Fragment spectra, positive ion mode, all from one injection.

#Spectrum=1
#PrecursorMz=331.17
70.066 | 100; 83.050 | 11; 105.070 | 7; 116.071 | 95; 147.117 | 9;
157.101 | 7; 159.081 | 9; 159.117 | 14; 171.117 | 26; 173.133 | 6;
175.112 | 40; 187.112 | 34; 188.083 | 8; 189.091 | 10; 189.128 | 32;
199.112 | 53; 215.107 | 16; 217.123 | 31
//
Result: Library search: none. No formula scored well. Small ions: 173.133 C13H17+, 171.117 C13H15+, 159.117 C12H15+, 157.101 C12H13+, 147.117 C11H15+, 116.071 C5H10NO2+, 105.070 C8H9+, 83.050 C5H7O+, 70.066 C4H8N+. tR 319 s.

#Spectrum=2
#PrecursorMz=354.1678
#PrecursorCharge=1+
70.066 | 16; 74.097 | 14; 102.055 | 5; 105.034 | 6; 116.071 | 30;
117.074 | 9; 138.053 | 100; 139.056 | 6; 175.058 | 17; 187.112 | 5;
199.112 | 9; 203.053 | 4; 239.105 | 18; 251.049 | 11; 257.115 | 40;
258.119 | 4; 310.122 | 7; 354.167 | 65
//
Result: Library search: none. No formula scored well. Small ions: 116.071 C5H10NO2+, 74.097 C4H12N+, 70.066 C4H8N+. tR 322 s.

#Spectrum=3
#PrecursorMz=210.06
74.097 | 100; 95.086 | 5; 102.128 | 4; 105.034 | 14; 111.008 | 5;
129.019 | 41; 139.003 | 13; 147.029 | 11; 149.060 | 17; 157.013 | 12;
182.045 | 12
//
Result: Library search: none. No formula scored well. tR 327 s.

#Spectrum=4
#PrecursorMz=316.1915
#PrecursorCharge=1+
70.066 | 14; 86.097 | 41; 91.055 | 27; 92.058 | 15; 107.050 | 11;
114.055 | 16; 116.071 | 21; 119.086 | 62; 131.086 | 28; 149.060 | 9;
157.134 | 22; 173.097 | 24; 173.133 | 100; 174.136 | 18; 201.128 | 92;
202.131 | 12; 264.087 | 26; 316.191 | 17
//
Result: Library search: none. No formula scored well. Small ions: 173.133 C13H17+, 131.086 C10H11+, 119.086 C9H11+, 116.071 C5H10NO2+, 114.055 C5H8NO2+, 107.050 C7H7O+, 91.055 C7H7+, 86.097 C5H12N+, 70.066 C4H8N+. tR 327 s.

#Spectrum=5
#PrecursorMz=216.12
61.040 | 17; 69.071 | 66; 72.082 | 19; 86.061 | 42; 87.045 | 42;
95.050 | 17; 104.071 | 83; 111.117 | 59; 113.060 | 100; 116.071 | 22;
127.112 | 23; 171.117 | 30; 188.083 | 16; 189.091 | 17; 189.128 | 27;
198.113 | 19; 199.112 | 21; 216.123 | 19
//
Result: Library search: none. No formula scored well. Small ions: 104.071 C4H10NO2+, 72.082 C4H10N+. tR 309 s.

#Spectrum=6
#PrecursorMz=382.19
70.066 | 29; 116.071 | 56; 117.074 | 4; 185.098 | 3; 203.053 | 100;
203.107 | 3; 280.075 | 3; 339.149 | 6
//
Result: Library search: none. No formula scored well. Small ions: 116.071 C5H10NO2+, 70.066 C4H8N+. tR 320 s.

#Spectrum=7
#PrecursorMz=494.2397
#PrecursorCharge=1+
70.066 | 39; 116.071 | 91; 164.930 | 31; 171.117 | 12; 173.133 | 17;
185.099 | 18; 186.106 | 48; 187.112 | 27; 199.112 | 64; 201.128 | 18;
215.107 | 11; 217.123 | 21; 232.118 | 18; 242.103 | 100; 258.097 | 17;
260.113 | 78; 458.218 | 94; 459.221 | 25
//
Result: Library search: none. No formula scored well. Small ions: 173.133 C13H17+, 171.117 C13H15+, 116.071 C5H10NO2+, 70.066 C4H8N+. tR 326 s.

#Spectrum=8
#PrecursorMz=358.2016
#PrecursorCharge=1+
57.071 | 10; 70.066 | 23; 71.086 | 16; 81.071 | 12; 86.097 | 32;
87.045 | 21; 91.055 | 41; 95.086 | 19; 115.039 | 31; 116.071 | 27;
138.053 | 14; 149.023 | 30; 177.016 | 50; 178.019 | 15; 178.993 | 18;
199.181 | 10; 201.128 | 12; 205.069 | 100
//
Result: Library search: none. No formula scored well. Small ions: 116.071 C5H10NO2+, 115.039 C5H7O3+, 95.086 C7H11+, 91.055 C7H7+, 87.045 C4H7O2+, 86.097 C5H12N+, 81.071 C6H9+, 71.086 C5H11+, 70.066 C4H8N+, 57.071 C4H9+. tR 323 s.

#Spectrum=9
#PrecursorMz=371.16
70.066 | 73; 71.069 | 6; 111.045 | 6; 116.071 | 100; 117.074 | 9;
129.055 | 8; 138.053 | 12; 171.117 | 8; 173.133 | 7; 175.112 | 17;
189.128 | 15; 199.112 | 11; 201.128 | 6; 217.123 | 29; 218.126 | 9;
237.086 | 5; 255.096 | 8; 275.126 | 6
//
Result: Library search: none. No formula scored well. Small ions: 173.133 C13H17+, 171.117 C13H15+, 129.055 C6H9O3+, 116.071 C5H10NO2+, 111.045 C6H7O2+, 70.066 C4H8N+. tR 315 s.

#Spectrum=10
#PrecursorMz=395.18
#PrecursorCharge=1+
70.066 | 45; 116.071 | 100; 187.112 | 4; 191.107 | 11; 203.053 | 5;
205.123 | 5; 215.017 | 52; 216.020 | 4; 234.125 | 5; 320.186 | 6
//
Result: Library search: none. No formula scored well. Small ions: 116.071 C5H10NO2+, 70.066 C4H8N+. tR 316 s.

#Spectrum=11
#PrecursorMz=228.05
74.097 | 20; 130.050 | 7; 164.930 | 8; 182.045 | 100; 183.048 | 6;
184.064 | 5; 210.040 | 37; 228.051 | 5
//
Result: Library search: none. No formula scored well. Small ions: 130.050 C5H8NO3+. tR 309 s.

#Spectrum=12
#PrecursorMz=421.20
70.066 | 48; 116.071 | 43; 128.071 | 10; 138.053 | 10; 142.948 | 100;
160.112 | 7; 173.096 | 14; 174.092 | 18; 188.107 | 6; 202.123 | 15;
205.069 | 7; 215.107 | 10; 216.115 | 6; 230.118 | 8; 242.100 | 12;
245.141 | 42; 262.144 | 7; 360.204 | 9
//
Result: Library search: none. No formula scored well. Small ions: 160.112 C11H14N+, 128.071 C6H10NO2+, 116.071 C5H10NO2+, 70.066 C4H8N+. tR 318 s.

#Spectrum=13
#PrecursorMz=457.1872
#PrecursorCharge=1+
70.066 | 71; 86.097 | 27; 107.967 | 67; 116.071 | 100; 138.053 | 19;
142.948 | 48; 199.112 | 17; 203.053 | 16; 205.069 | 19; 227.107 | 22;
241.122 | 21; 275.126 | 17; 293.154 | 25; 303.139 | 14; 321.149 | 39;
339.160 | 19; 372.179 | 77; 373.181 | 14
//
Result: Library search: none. No formula scored well. Small ions: 116.071 C5H10NO2+, 86.097 C5H12N+, 70.066 C4H8N+. tR 317 s.

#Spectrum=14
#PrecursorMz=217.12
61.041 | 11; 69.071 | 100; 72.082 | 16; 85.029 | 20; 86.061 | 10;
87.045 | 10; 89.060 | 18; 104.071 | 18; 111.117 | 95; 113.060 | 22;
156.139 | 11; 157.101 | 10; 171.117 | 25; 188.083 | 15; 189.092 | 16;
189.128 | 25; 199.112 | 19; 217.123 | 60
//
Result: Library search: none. No formula scored well. Small ions: 113.060 C6H9O2+, 111.117 C8H15+, 104.071 C4H10NO2+, 89.060 C4H9O2+, 87.045 C4H7O2+, 86.061 C4H8NO+, 85.029 C4H5O2+, 72.082 C4H10N+, 69.071 C5H9+. tR 321 s.

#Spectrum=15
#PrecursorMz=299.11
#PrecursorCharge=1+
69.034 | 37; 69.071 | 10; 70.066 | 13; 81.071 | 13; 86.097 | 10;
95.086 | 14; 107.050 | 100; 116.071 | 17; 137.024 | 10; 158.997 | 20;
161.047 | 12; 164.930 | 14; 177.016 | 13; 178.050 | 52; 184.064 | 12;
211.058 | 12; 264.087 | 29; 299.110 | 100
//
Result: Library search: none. No formula scored well. Small ions: 116.071 C5H10NO2+, 107.050 C7H7O+, 95.086 C7H11+, 86.097 C5H12N+, 81.071 C6H9+, 70.066 C4H8N+, 69.071 C5H9+, 69.034 C4H5O+. tR 321 s.

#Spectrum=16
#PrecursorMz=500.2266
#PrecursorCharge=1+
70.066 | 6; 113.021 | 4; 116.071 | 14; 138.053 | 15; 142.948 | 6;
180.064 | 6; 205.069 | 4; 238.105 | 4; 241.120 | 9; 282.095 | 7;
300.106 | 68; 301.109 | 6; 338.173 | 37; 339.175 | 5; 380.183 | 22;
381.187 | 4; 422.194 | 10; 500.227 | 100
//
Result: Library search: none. No formula scored well. Small ions: 116.071 C5H10NO2+, 70.066 C4H8N+. tR 326 s.

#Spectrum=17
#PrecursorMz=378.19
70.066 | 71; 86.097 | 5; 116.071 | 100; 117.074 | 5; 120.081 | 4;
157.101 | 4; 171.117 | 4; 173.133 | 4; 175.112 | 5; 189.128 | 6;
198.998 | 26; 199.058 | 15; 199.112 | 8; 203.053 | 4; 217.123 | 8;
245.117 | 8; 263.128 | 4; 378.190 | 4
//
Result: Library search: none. No formula scored well. Small ions: 116.071 C5H10NO2+, 70.066 C4H8N+. tR 316 s.

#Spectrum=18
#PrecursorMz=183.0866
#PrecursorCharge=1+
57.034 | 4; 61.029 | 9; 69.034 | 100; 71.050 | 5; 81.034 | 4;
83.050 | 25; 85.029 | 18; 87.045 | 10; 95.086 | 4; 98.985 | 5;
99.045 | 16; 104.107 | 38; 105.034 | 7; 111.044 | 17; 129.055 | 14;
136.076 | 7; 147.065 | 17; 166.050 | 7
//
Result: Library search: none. No formula scored well. Small ions: 104.107 C5H14NO+, 61.029 C2H5O2+. tR 312 s.

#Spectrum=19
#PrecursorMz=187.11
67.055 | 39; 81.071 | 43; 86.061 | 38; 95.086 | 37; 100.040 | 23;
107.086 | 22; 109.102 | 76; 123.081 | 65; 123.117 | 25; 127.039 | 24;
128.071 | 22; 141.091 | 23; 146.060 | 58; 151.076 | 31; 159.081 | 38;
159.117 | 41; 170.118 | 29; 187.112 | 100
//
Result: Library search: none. No formula scored well. Small ions: 128.071 C6H10NO2+, 127.039 C6H7O3+, 123.117 C9H15+, 123.081 C8H11O+, 109.102 C8H13+, 107.086 C8H11+, 100.040 C4H6NO2+, 95.086 C7H11+, 86.061 C4H8NO+, 81.071 C6H9+, 67.055 C5H7+. tR 314 s.

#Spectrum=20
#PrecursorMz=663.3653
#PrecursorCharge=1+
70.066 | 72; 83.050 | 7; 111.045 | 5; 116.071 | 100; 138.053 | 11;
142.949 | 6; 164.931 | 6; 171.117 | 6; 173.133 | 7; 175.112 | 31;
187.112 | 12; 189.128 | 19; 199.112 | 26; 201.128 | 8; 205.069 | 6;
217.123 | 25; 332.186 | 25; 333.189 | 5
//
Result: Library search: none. No formula scored well. Small ions: 173.133 C13H17+, 171.117 C13H15+, 116.071 C5H10NO2+, 111.045 C6H7O2+, 83.050 C5H7O+, 70.066 C4H8N+. tR 314 s.

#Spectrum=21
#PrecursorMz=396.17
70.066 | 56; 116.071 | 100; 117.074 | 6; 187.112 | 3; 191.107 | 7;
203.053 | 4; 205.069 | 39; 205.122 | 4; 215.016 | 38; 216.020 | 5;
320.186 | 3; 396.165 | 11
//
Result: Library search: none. No formula scored well. Small ions: 116.071 C5H10NO2+, 70.066 C4H8N+. tR 313 s.

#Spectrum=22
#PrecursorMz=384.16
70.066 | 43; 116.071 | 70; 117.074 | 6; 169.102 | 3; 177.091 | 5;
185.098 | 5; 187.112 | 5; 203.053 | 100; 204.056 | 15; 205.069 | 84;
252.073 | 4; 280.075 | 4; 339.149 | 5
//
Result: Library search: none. No formula scored well. Small ions: 116.071 C5H10NO2+, 70.066 C4H8N+. tR 323 s.

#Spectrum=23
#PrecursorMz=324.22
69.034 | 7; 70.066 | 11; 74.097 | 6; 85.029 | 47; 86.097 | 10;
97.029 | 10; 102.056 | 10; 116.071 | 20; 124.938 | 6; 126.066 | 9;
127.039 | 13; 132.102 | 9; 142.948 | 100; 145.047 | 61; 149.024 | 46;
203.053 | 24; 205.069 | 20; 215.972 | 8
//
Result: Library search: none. No formula scored well. Small ions: 116.071 C5H10NO2+, 102.056 C4H8NO2+, 97.029 C5H5O2+, 86.097 C5H12N+, 85.029 C4H5O2+, 74.097 C4H12N+, 70.066 C4H8N+, 69.034 C4H5O+. tR 319 s.

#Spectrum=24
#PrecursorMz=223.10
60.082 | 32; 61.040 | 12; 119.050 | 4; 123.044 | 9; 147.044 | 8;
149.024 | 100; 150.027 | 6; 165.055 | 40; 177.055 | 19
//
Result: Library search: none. No formula scored well. tR 324 s.

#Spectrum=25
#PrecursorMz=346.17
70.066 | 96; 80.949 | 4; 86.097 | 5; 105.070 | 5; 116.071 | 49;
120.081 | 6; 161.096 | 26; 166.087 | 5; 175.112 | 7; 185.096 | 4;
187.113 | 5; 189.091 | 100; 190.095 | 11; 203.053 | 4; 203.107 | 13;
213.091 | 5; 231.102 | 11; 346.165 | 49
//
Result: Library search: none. No formula scored well. Small ions: 120.081 C8H10N+, 116.071 C5H10NO2+, 105.070 C8H9+, 70.066 C4H8N+. tR 317 s.

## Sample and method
Source: Aspergillus aculeatus
Acquired on: Q Exactive
Study: FAC-MS A terreus
Tags: FAC-MS
